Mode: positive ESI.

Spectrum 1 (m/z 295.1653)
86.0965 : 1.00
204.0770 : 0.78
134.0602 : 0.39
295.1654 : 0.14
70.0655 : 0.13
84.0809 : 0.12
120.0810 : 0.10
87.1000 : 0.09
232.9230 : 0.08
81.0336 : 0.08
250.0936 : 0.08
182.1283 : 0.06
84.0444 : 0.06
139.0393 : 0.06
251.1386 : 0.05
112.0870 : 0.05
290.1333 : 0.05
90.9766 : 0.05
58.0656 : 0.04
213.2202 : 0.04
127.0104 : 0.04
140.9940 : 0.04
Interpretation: Best ion formula, uncertain: C15H23N2O4+. (p = 0.65). Eluted at 66 s.
Annotated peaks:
  58.0656 C3H8N+
  70.0655 C4H8N+
  81.0336 C5H5O+
  84.0444 C4H6NO+
  84.0809 C5H10N+
  86.0965 C5H12N+
  120.0810 C8H10N+
  134.0602 C8H8NO+
  139.0393 C7H7O3+
  251.1386 C13H19N2O3+ loss of C2H4O
  295.1654 precursor

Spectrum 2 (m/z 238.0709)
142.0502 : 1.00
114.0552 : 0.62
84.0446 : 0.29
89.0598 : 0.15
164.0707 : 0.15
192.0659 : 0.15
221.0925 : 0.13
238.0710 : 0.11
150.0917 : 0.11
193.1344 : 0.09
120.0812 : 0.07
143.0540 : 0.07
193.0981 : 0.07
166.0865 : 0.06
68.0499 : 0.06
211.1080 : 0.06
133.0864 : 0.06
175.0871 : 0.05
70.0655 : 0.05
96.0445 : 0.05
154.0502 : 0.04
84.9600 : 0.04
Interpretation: Tentatively O=C(CN1C(=O)CCC1C(=O)O)c1ccco1 (C11H11NO5, [M+H]+). Class: Carboxylic acids and derivatives. (p = 0.66). Eluted at 66 s.
Annotated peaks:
  68.0499 C4H6N+
  70.0655 C4H8N+
  84.0446 C4H6NO+
  96.0445 C5H6NO+
  114.0552 C5H8NO2+
  120.0812 C8H10N+
  142.0502 C6H8NO3+ loss of C5H4O2
  150.0917 C9H12NO+ loss of C2O4
  154.0502 C7H8NO3+ loss of C4H4O2
  164.0707 C9H10NO2+ loss of C2H2O3
  166.0865 C9H12NO2+ loss of C2O3
  192.0659 C10H10NO3+ loss of CH2O2
  238.0710 precursor
Candidates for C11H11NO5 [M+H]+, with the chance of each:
  O=C(CN1C(=O)CCC1C(=O)O)c1ccco1, p=66%
  other, p=34%

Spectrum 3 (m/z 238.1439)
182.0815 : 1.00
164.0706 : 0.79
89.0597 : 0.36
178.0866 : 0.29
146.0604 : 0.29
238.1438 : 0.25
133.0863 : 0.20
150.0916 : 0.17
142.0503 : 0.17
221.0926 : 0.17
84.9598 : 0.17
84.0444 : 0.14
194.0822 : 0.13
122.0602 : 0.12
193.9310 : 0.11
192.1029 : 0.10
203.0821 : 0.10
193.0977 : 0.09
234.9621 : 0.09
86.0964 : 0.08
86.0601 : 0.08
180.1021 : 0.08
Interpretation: C13H20NO3+; most likely C13H19NO3 as [M+H]+. No structure assigned. (p = 0.85). Eluted at 77 s.
Annotated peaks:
  84.0444 C4H6NO+
  86.0601 C4H8NO+
  86.0964 C5H12N+
  122.0602 C7H8NO+
  142.0503 C6H8NO3+ loss of C7H12
  150.0916 C9H12NO+ loss of C4H8O2
  164.0706 C9H10NO2+ loss of C4H10O
  178.0866 C10H12NO2+ loss of C3H8O
  180.1021 C10H14NO2+ loss of C3H6O
  182.0815 C9H12NO3+ loss of C4H8
  192.1029 C11H14NO2+ loss of C2H6O
  194.0822 C10H12NO3+ loss of C3H8
  238.1438 precursor
Candidates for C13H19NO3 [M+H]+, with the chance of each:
  CC(C)(C)NCC(=O)c1ccc(O)c(CO)c1, p=18%
  other, p=82%

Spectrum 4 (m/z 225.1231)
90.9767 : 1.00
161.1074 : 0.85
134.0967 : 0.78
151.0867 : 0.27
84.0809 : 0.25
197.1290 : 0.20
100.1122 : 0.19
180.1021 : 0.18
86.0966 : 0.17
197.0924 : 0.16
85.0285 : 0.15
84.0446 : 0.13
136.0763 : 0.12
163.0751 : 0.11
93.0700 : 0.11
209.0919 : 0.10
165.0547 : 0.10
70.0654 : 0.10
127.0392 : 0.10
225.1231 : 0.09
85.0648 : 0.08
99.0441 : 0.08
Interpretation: Ion formula C11H17N2O3+; adduct and structure open. A better scan would help confirm this. (p = 0.96). Eluted at 79 s.
Annotated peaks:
  70.0654 C4H8N+
  84.0446 C4H6NO+
  84.0809 C5H10N+
  85.0285 C4H5O2+
  85.0648 C5H9O+
  86.0966 C5H12N+
  93.0700 C7H9+
  99.0441 C5H7O2+
  100.1122 C6H14N+
  127.0392 C6H7O3+ loss of C5H10N2
  134.0967 C9H12N+ loss of C2H5NO3
  136.0763 C8H10NO+ loss of C3H7NO2
  151.0867 C8H11N2O+ loss of C3H6O2
  161.1074 C10H13N2+ loss of CH2O2 + H2O
  163.0751 C10H11O2+ loss of CH6N2O
  165.0547 C9H9O3+ loss of C2H8N2
  180.1021 C10H14NO2+ loss of CH3NO
  197.0924 C9H13N2O3+ loss of C2H4
  197.1290 C10H17N2O2+ loss of CO
  209.0919 C10H13N2O3+ loss of CH4
  225.1231 precursor

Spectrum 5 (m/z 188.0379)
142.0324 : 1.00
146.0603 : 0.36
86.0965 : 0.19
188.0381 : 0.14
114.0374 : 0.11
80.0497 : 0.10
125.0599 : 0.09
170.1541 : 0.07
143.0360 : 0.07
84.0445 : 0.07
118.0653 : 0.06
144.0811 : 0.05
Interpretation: Tentatively O=C(O)C1CSC2CCC(=O)N21 (C7H9NO3S, [M+H]+). (p = 0.56). Eluted at 66 s.
Annotated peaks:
  80.0497 C5H6N+
  84.0445 C4H6NO+
  114.0374 C5H8NS+ loss of C2H2O3
  125.0599 C7H9O2+ loss of HNOS
  142.0324 C6H8NOS+ loss of CH2O2
  188.0381 precursor
Candidates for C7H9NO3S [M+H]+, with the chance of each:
  O=C(O)C1CSC2CCC(=O)N21, p=56%
  other, p=44%

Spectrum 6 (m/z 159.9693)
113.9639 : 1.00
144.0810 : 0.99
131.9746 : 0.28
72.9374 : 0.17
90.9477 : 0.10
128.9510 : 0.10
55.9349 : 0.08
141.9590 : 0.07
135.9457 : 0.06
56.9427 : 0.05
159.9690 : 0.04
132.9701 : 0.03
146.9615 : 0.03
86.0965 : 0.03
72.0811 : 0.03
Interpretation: Likely inorganic or metal-containing ion. (p = 0.80). Eluted at 78 s.

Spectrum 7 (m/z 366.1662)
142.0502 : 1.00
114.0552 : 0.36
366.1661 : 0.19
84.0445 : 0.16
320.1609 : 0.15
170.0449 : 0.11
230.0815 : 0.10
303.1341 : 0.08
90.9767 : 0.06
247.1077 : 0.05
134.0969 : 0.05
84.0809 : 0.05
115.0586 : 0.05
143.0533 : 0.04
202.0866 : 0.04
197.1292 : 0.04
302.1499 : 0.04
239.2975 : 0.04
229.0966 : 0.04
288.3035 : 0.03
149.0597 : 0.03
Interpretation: C17H24N3O6+; most likely C17H23N3O6 as [M+H]+. No structure assigned. A better scan would help confirm this. (p = 0.82). Eluted at 73 s.
Annotated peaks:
  84.0445 C4H6NO+
  84.0809 C5H10N+
  114.0552 C5H8NO2+
  134.0969 C9H12N+
  142.0502 C6H8NO3+
  170.0449 C7H8NO4+
  197.1292 C10H17N2O2+
  202.0866 C12H12NO2+
  230.0815 C13H12NO3+
  247.1077 C13H15N2O3+
  303.1341 C16H19N2O4+ loss of CH5NO2
  320.1609 C16H22N3O4+ loss of CH2O2
  366.1661 precursor

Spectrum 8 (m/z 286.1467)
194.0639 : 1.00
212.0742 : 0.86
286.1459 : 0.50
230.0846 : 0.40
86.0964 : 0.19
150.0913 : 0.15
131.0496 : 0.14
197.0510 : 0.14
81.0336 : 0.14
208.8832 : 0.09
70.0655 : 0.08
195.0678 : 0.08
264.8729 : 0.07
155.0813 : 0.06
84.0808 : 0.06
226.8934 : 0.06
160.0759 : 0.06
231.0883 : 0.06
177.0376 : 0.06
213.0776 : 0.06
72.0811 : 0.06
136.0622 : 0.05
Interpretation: C14H24NO3S+; most likely C14H23NO3S as [M+H]+. No structure assigned. (p = 0.80). Eluted at 70 s.
Annotated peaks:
  70.0655 C4H8N+
  72.0811 C4H10N+
  81.0336 C5H5O+
  84.0808 C5H10N+
  86.0964 C5H12N+
  131.0496 C9H7O+
  150.0913 C9H12NO+
  197.0510 C9H11NO2S+•
  212.0742 C10H14NO2S+ loss of C4H10O
  230.0846 C10H16NO3S+ loss of C4H8
  286.1459 precursor

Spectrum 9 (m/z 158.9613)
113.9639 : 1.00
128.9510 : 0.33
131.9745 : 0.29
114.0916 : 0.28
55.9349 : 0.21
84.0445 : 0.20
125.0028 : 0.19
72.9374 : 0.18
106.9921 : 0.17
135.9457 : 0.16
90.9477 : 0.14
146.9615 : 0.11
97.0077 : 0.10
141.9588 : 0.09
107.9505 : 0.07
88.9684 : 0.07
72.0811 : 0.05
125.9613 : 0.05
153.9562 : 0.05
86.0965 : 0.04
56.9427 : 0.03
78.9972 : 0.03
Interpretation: Likely inorganic or metal-containing ion. (p = 0.80). Eluted at 68 s.

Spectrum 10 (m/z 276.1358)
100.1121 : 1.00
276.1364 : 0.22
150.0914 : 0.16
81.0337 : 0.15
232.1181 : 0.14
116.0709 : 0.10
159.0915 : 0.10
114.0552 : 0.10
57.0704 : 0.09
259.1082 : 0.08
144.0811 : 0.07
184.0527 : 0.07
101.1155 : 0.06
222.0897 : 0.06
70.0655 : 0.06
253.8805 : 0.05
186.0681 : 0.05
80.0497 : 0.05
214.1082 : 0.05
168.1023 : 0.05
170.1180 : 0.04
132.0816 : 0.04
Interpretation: Ranked ion formulas (unconfirmed): C12H23NO4P+, score 0.70. Top candidate: [M+H]+ of C12H22NO4P. Under C12H23NO4P+: peaks explained: 222.0897 C8H17NO4P+, 150.0914 C9H12NO+, 144.0811 C10H10N+, 100.1121 C6H14N+, 81.0337 C5H5O+, 80.0497 C5H6N+, 70.0655 C4H8N+, 57.0704 C4H9+. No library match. Eluted at 69 s.

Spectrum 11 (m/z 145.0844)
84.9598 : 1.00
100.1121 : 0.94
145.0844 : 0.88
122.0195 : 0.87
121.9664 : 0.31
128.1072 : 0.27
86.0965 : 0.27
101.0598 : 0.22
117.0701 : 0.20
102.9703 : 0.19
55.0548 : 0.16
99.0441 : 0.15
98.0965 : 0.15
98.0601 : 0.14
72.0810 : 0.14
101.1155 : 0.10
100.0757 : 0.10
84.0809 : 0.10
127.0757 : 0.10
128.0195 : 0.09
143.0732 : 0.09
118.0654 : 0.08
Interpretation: Small ions: 127.0757 C7H11O2+, 101.0598 C5H9O2+, 100.0757 C5H10NO+, 99.0441 C5H7O2+, 98.0601 C5H8NO+, 84.0809 C5H10N+, 72.0810 C4H10N+. Formula: undetermined. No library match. Eluted at 79 s.

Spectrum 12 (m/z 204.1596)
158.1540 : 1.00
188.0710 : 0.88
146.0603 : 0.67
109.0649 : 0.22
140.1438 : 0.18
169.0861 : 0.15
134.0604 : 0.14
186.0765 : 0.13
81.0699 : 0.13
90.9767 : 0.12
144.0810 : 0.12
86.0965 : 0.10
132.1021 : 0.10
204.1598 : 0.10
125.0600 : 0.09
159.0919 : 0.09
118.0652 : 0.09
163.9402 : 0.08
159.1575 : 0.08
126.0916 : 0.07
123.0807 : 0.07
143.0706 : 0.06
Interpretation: Ion formula C10H22NO3+; adduct and structure open. A better scan would help confirm this. Some main peaks are unassigned, so the spectrum may be mixed. Eluted at 73 s.

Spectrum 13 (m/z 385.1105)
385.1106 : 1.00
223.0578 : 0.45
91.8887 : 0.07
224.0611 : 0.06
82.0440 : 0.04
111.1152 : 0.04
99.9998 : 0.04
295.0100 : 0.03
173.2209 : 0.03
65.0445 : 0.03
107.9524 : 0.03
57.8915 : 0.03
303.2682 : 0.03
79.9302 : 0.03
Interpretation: Best ion formula, uncertain: C15H22NaO10+. (p = 0.56). Eluted at 73 s.
Annotated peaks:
  223.0578 C9H12NaO5+
  385.1106 precursor

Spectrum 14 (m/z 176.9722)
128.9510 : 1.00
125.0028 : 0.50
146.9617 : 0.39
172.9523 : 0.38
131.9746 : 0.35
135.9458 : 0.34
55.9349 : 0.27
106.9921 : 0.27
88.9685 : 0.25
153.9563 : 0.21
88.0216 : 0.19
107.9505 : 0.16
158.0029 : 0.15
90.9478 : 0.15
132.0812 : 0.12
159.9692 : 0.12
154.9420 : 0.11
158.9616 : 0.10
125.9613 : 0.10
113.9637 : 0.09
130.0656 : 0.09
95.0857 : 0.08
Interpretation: Likely inorganic or metal-containing ion. (p = 0.80). Eluted at 66 s.

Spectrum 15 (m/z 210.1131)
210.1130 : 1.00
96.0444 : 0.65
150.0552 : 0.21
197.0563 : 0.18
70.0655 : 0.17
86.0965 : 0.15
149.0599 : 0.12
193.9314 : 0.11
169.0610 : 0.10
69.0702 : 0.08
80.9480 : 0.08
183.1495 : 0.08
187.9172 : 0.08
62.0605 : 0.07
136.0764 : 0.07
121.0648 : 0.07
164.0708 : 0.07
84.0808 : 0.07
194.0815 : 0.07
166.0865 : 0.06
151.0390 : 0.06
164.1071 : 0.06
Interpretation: Best ion formula, uncertain: C11H16NO3+. (p = 0.63). Eluted at 76 s.
Annotated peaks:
  62.0605 C2H8NO+
  69.0702 C5H9+
  70.0655 C4H8N+
  84.0808 C5H10N+
  86.0965 C5H12N+
  96.0444 C5H6NO+
  121.0648 C8H9O+ loss of C3H7NO2
  136.0764 C8H10NO+ loss of C3H6O2
  149.0599 C9H9O2+ loss of C2H7NO
  150.0552 C8H8NO2+ loss of C3H8O
  151.0390 C8H7O3+ loss of C3H9N
  164.0708 C9H10NO2+ loss of C2H6O
  164.1071 C10H14NO+ loss of CH2O2
  166.0865 C9H12NO2+ loss of C2H4O
  194.0815 C10H12NO3+ loss of CH4
  210.1130 precursor

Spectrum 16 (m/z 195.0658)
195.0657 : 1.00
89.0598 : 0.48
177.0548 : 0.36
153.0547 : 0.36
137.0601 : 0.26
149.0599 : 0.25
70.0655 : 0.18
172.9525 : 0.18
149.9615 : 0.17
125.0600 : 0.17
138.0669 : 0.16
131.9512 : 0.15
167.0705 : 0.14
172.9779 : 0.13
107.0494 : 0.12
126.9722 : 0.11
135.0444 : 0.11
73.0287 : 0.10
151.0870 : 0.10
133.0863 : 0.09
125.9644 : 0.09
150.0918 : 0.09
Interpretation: Neutral losses: H2O to 177.0548, CO to 167.0705, C2H2O to 153.0547, CH2O2 to 149.0599. Small ions: 167.0705 C9H11O3+, 153.0547 C8H9O3+, 137.0601 C8H9O2+, 133.0863 C6H13O3+, 125.0600 C7H9O2+, 107.0494 C7H7O+, 89.0598 C4H9O2+, 73.0287 C3H5O2+. Possible markers: 133.0863 (polyethylene glycol unit), 89.0598 (polyethylene glycol unit). Formula: undetermined. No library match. Eluted at 64 s.

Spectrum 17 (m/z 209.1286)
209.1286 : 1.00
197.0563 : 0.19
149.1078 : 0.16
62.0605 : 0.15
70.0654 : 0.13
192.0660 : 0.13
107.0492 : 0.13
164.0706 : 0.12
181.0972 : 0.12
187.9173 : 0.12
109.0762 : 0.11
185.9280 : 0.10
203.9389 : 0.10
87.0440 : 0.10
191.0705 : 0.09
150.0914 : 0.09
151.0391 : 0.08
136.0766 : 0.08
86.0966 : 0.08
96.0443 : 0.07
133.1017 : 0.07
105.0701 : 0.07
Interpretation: Ion formula C11H17N2O2+; adduct and structure open. A better scan would help confirm this. (p = 0.93). Eluted at 74 s.
Annotated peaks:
  62.0605 C2H8NO+
  70.0654 C4H8N+
  86.0966 C5H12N+
  87.0440 C4H7O2+
  96.0443 C5H6NO+
  105.0701 C8H9+
  107.0492 C7H7O+
  109.0762 C6H9N2+
  133.1017 C10H13+ loss of CH4N2O2
  136.0766 C8H10NO+ loss of C3H7NO
  149.1078 C9H13N2+ loss of C2H4O2
  150.0914 C9H12NO+ loss of C2H5NO
  164.0706 C9H10NO2+ loss of C2H7N
  181.0972 C9H13N2O2+ loss of C2H4
  209.1286 precursor

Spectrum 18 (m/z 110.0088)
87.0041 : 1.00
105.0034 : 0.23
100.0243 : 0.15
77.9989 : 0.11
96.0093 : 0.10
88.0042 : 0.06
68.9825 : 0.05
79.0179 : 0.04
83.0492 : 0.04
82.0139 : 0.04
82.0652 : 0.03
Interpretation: Likely magnesium adduct ion: MgC3H4NO2+. (p = 0.94). Eluted at 70 s.

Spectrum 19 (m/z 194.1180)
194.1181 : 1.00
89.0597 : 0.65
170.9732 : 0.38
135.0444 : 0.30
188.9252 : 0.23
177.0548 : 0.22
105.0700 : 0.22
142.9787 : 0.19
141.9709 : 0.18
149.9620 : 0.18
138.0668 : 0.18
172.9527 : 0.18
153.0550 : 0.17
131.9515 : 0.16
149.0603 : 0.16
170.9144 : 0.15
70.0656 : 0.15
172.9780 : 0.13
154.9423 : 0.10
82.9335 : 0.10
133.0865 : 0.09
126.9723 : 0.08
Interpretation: Best ion formula, uncertain: C11H16NO2+. A better scan would help confirm this. Eluted at 73 s.

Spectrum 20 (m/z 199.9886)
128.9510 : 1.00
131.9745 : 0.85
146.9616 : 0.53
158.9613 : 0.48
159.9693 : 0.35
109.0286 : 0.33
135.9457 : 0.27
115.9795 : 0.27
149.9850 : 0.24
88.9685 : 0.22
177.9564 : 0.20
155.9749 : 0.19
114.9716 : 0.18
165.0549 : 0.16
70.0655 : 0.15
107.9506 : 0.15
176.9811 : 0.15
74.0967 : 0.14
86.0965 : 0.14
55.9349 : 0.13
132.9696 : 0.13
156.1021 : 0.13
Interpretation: Likely inorganic or metal-containing ion. (p = 0.80). Eluted at 74 s.

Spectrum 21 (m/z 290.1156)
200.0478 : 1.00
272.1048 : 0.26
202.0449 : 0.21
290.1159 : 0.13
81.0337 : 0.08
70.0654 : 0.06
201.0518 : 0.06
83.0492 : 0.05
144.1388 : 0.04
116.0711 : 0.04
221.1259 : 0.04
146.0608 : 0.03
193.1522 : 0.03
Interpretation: Neutral losses: H2O to 272.1048. Ranked ion formulas (unconfirmed): C12H21NO5P+, score 0.85; C13H21ClNO4+, score 0.08. Top candidate: [M+H]+ of C12H20NO5P. Under C12H21NO5P+: peaks explained: 272.1048 C12H19NO4P+, 200.0478 C8H11NO3P+, 144.1388 C8H18NO+, 83.0492 C5H7O+, 81.0337 C5H5O+, 70.0654 C4H8N+. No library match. Eluted at 79 s.

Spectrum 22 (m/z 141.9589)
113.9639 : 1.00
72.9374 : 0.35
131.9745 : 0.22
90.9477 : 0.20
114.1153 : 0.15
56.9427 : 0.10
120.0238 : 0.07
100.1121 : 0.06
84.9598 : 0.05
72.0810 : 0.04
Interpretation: Likely inorganic or metal-containing ion. (p = 0.80). Eluted at 63 s.
